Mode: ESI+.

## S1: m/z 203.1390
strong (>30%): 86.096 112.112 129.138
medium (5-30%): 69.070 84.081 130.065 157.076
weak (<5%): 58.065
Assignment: Composition C9H19N2O3+; not identified further. Class: Carboxylic acids and derivatives. A better scan would help confirm this. Estimated probability 0.98. Retention time: 1.2 min.
Peak assignments: m/z 129.138 C7H17N2+ (C2H2O3 lost); m/z 112.112 C7H14N+ (C2H5NO3 lost); m/z 86.096 C5H12N+ (C4H7NO3 lost); m/z 84.081 C5H10N+ (C4H9NO3 lost); m/z 69.070 C5H9+ (C4H10N2O3 lost); m/z 58.065 C3H8N+ (C6H11NO3 lost)

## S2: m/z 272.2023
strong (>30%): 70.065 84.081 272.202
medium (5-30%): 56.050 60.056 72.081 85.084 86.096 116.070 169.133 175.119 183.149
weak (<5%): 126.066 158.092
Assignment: Small ions: 86.096 C5H12N+, 84.081 C5H10N+, 72.081 C4H10N+, 70.065 C4H8N+, 56.050 C3H6N+. Commonly read as 86.096 (leucine or isoleucine immonium), 84.081 (lysine or pipecolate immonium), 70.065 (proline immonium), though other structures fit. Retention time: 1.2 min.

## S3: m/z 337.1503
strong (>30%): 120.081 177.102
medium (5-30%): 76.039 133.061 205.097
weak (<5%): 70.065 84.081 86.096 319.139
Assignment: Tentatively NCC(=O)NC(Cc1ccccc1)C(=O)NCC(=O)NCC(=O)O or a related isomer (C15H20N4O5, [M+H]+). Estimated probability 0.68. Retention time: 2.9 min.
Peak assignments: m/z 319.139 C15H19N4O4+ (H2O lost); m/z 205.097 C11H13N2O2+ (C4H8N2O3 lost); m/z 177.102 C10H13N2O+ (C5H8N2O4 lost); m/z 133.061 C4H9N2O3+; m/z 120.081 C8H10N+; m/z 86.096 C5H12N+; m/z 84.081 C5H10N+; m/z 76.039 C2H6NO2+; m/z 70.065 C4H8N+
Ranked candidates for C15H20N4O5 [M+H]+: 0.68 NCC(=O)NC(Cc1ccccc1)C(=O)NCC(=O)NCC(=O)O; 0.32 something else

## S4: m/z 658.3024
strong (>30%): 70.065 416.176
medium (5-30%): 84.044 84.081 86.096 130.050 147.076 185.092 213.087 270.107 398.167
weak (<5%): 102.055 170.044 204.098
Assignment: Tentatively CC(C)CC(NC(=O)C(N)CCC(=O)O)C(=O)N1CCCC1C(=O)NC(CC(=O)O)C(=O)NCC(=O)NC(CCC(N)=O)C(=O)O or a related isomer (C27H43N7O12, [M+H]+). Class: Polypeptides. Estimated probability 0.52. Retention time: 3.2 min.
Peak assignments: m/z 270.107 C11H16N3O5+; m/z 213.087 C9H13N2O4+; m/z 204.098 C7H14N3O4+; m/z 185.092 C8H13N2O3+; m/z 170.044 C7H8NO4+; m/z 147.076 C5H11N2O3+; m/z 130.050 C5H8NO3+; m/z 102.055 C4H8NO2+; m/z 86.096 C5H12N+; m/z 84.081 C5H10N+; m/z 84.044 C4H6NO+; m/z 70.065 C4H8N+
Ranked candidates for C27H43N7O12 [M+H]+: 0.38 CC(C)CC(NC(=O)C(N)CCC(=O)O)C(=O)N1CCCC1C(=O)NC(CC(=O)O)C(=O)NCC(=O)NC(CCC(N)=O)C(=O)O; 0.07 CCC(C)C(NC(=O)C(N)CCC(=O)O)C(=O)N1CCCC1C(=O)NC(CC(=O)O)C(=O)NCC(=O)NC(CCC(N)=O)C(=O)O (in silico); 0.55 something else

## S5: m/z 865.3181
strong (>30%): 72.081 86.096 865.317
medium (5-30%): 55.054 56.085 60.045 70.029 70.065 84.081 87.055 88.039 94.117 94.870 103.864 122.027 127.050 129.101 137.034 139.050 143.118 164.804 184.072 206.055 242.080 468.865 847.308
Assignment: Small ions: 143.118 C7H15N2O+, 139.050 C6H7N2O2+, 127.050 C5H7N2O2+, 88.039 C3H6NO2+, 87.055 C3H7N2O+, 86.096 C5H12N+, 84.081 C5H10N+, 72.081 C4H10N+, 70.065 C4H8N+, 70.029 C3H4NO+, 60.045 C2H6NO+, 55.054 C4H7+. Commonly read as 84.081 (lysine or pipecolate immonium), 70.065 (proline immonium), though other structures fit. Retention time: 3.3 min.

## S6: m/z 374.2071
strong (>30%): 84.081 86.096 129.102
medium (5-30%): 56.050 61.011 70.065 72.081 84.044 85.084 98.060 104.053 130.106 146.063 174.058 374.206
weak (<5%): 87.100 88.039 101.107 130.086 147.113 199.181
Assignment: Tentative composition C20H28N3O4+. This ion alone may not settle the call. Estimated probability 0.68. Retention time: 3.5 min.
Peak assignments: m/z 374.206 precursor; m/z 199.181 C11H23N2O+ (C9H5NO3 lost); m/z 147.113 C6H15N2O2+; m/z 130.086 C6H12NO2+; m/z 129.102 C6H13N2O+; m/z 101.107 C5H13N2+; m/z 98.060 C5H8NO+; m/z 88.039 C3H6NO2+; m/z 86.096 C5H12N+; m/z 84.081 C5H10N+; m/z 84.044 C4H6NO+; m/z 72.081 C4H10N+; m/z 70.065 C4H8N+; m/z 56.050 C3H6N+

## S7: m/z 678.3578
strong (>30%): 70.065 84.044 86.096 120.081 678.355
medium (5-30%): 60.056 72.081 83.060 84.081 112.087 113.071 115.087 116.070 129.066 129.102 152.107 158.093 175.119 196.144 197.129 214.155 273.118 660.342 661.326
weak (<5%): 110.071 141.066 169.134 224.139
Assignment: Small ions: 169.134 C9H17N2O+, 158.093 C6H12N3O2+, 152.107 C9H14NO+, 141.066 C6H9N2O2+, 129.102 C6H13N2O+, 129.066 C5H9N2O2+, 120.081 C8H10N+, 116.070 C5H10NO2+, 115.087 C5H11N2O+, 113.071 C5H9N2O+, 112.087 C5H10N3+, 110.071 C5H8N3+, 86.096 C5H12N+, 84.081 C5H10N+, 84.044 C4H6NO+, 83.060 C4H7N2+, 72.081 C4H10N+, 70.065 C4H8N+. Commonly read as 120.081 (phenylalanine immonium), 86.096 (leucine or isoleucine immonium), 84.081 (lysine or pipecolate immonium), though other structures fit. Retention time: 3.6 min.

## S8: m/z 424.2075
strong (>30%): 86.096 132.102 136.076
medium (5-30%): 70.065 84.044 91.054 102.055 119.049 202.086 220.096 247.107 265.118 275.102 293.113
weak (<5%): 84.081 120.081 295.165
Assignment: Tentatively Glu-Leu-Tyr, CC(C)CC(NC(=O)C(N)CCC(=O)O)C(=O)NC(Cc1ccc(O)cc1)C(=O)O or a related isomer (C20H29N3O7, [M+H]+). Estimated probability 0.52. Retention time: 3.7 min.
Peak assignments: m/z 295.165 C15H23N2O4+ (C5H7NO3 lost); m/z 293.113 C14H17N2O5+ (C6H13NO2 lost); m/z 275.102 C14H15N2O4+ (C6H15NO3 lost); m/z 265.118 C13H17N2O4+ (C7H13NO3 lost); m/z 247.107 C13H15N2O3+ (C7H15NO4 lost); m/z 220.096 C12H14NO3+; m/z 202.086 C12H12NO2+; m/z 136.076 C8H10NO+; m/z 132.102 C6H14NO2+; m/z 120.081 C8H10N+; m/z 119.049 C8H7O+; m/z 102.055 C4H8NO2+; m/z 91.054 C7H7+; m/z 86.096 C5H12N+; m/z 84.081 C5H10N+; m/z 84.044 C4H6NO+; m/z 70.065 C4H8N+

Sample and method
Species: Mus musculus
Mass spectrometer: Q Exactive
Study: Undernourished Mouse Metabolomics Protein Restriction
